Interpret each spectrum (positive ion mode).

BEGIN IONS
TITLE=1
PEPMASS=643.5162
79.0545 109 C6H7+
95.0860 157 C7H11+
97.1018 124 C7H13+
262.2532 751 C18H32N+
263.2552 151
264.2682 240 C18H34N+
280.2635 366 C18H34NO+
500.4839 327 C34H62NO+
501.4865 102
518.4918 999 C34H64NO2+
519.4944 322
520.5072 220 C34H66NO2+
625.5050 204 C36H70N2O4P+
643.5170 209 C36H72N2O5P+ precursor
END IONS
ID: Tentative composition C36H72N2O5P+. Elutes at 15.0 min.

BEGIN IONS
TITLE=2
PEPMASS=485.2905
91.0545 125 C7H7+ benzyl/tropylium
104.1073 48
133.1014 999 C10H13+
134.1044 109
147.0809 43 C10H11O+
149.0964 108 C10H13O+
171.1011 110 C9H15O3+
189.1131 60 C9H17O4+
END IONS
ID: [M+H]+ of C29H40O6, probably CCCc1ccc(C2OC(C(O)CO)C3OC(c4ccc(CCC)cc4)OC(CCC)C3O2)cc1. Class: Benzene and substituted derivatives. Elutes at 15.0 min.
Candidates for C29H40O6 [M+H]+, with the chance of each: CCCc1ccc(C2OC(C(O)CO)C3OC(c4ccc(CCC)cc4)OC(CCC)C3O2)cc1 (0.73); not listed (0.27)

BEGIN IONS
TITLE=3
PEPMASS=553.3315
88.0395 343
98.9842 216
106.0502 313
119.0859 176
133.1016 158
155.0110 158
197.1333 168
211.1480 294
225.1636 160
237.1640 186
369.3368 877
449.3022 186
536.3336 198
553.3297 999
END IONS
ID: By mass alone: 133.1016 C10H13+, 119.0859 C9H11+, 106.0502 C3H8NO3+, 88.0395 C3H6NO2+. Elutes at 15.1 min.

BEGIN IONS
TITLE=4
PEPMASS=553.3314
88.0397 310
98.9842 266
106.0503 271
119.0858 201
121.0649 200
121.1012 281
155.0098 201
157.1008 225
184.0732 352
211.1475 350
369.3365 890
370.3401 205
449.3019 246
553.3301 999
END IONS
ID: By mass alone: 157.1008 C12H13+, 121.1012 C9H13+, 121.0649 C8H9O+, 119.0858 C9H11+, 106.0503 C3H8NO3+, 88.0397 C3H6NO2+. Elutes at 15.1 min.

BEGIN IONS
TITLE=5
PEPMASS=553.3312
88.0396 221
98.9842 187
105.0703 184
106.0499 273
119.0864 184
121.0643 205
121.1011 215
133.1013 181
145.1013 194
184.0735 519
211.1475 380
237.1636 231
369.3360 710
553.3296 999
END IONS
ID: By mass alone: 145.1013 C11H13+, 133.1013 C10H13+, 121.1011 C9H13+, 119.0864 C9H11+, 106.0499 C3H8NO3+, 105.0703 C8H9+, 88.0396 C3H6NO2+. Elutes at 15.1 min.

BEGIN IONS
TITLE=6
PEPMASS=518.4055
86.0964 41 C5H12N+
104.1071 999 C5H14NO+
105.1113 34
132.1021 198 C6H14NO2+
518.4036 359 C28H56NO7+ precursor
END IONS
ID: Tentatively LDGCC 18:0, CCCCCCCCCCCCCCCCCC(=O)OCC(O)COC(OCC[N+](C)(C)C)C(=O)[O-] or a related isomer (C28H55NO7, [M+H]+). Elutes at 15.2 min.
Candidates for C28H55NO7 [M+H]+, with the chance of each: LDGCC 18:0, CCCCCCCCCCCCCCCCCC(=O)OCC(O)COC(OCC[N+](C)(C)C)C(=O)[O-] (0.61); not listed (0.39)

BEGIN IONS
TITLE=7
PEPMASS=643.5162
81.0700 93 C6H9+
95.0860 158 C7H11+
97.1011 105 C7H13+
104.1070 88 C5H14NO+
262.2524 738 C18H32N+
263.2556 140
264.2689 181 C18H34N+
280.2634 325 C18H34NO+
500.4820 292 C34H62NO+
518.4918 999 C34H64NO2+
519.4955 265
520.5052 189
625.5045 176
643.5131 204 C36H72N2O5P+ precursor
END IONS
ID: Tentatively CCCCCCCCCC=CCCC=CC(O)C(COP(=O)(O)CCN)NC(=O)CCCCCCCCCCCCCCC or a related isomer (C36H71N2O5P, [M+H]+). Elutes at 15.2 min.
Candidates for C36H71N2O5P [M+H]+, with the chance of each: CCCCCCCCCC=CCCC=CC(O)C(COP(=O)(O)CCN)NC(=O)CCCCCCCCCCCCCCC (0.64); not listed (0.36)

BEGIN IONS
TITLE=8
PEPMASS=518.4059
86.0968 40 C5H12N+
104.1072 999 C5H14NO+
105.1110 38
132.1020 211 C6H14NO2+
518.4036 424 C28H56NO7+ precursor
END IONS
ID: Tentatively LDGCC 18:0, CCCCCCCCCCCCCCCCCC(=O)OCC(O)COC(OCC[N+](C)(C)C)C(=O)[O-] or a related isomer (C28H55NO7, [M+H]+). Elutes at 15.2 min.
Candidates for C28H55NO7 [M+H]+, with the chance of each: LDGCC 18:0, CCCCCCCCCCCCCCCCCC(=O)OCC(O)COC(OCC[N+](C)(C)C)C(=O)[O-] (0.61); not listed (0.39)

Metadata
Sample origin: Orbicella faveolata
Instrument: impact II
Preparation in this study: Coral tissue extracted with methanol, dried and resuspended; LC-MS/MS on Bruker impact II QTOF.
Run details: health: healthy (SCTLD absent); time: Winter; setting: Sand; material: coral tissue extract
Dataset: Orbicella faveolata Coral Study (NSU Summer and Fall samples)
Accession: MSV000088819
